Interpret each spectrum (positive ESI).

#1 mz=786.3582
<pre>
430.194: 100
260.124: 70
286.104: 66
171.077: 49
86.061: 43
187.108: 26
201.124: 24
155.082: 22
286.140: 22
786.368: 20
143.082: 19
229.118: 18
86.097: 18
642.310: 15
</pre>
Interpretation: Small ions: 171.077 C7H11N2O3+, 155.082 C7H11N2O2+, 143.082 C6H11N2O2+, 86.097 C5H12N+, 86.061 C4H8NO+. Often a marker: 86.097 (leucine or isoleucine immonium); isomers are possible. Elutes at 2.1 min.

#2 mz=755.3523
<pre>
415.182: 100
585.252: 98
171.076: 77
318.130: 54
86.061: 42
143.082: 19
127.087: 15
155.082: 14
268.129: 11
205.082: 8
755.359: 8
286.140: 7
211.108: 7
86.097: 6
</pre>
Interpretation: Small ions: 171.076 C7H11N2O3+, 155.082 C7H11N2O2+, 143.082 C6H11N2O2+, 127.087 C6H11N2O+, 86.097 C5H12N+, 86.061 C4H8NO+. Elutes at 2.1 min.

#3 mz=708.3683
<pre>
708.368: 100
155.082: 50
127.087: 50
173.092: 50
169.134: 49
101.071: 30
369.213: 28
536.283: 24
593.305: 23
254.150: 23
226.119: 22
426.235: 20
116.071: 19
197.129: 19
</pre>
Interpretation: Ion C31H50N9O10+, likely [M+H]+ of C31H49N9O10; structure open. Estimated probability 0.83. Elutes at 2.2 min.
Peak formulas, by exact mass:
101.071 C4H9N2O+
116.071 C5H10NO2+
127.087 C6H11N2O+
155.082 C7H11N2O2+
169.134 C9H17N2O+
173.092 C7H13N2O3+
197.129 C10H17N2O2+
226.119 C10H16N3O3+
254.150 C12H20N3O3+
536.283 C24H38N7O7+
593.305 C26H41N8O8+
708.368 C31H50N9O10+ precursor

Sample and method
Sample origin: Alteromonas
Mass spectrometer: Q Exactive
Sample metadata: medium: iron-free medium; extract: PPL SPE, not acidified; genotype: wild type
Dataset: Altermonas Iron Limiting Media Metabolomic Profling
